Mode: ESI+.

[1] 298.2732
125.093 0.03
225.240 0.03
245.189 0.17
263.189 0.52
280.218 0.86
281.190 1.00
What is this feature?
Best ion formula, uncertain: C18H36NO2+. Much of the strong signal is not assigned to this ion. Eluted at 6.9 min.

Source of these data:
Source given for the study: soil microbial community
Mass spectrometer: LTQ Orbitrap Velos Pro
Study design: Arid grassland soil was dried at 45 C for 7 days to simulate summer drought, then wet to 19% water content. The soil lipidome was profiled over the first 180 min after wet-up, compared with the dry soil at 0 min.
Material: arid grassland soil
Time: 0 min after wet-up
Method: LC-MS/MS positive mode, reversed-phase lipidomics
Treatment: dry soil, no rewetting
Study: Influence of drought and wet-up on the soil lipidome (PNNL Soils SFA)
Tags: soil lipidomics, drought, wet-up
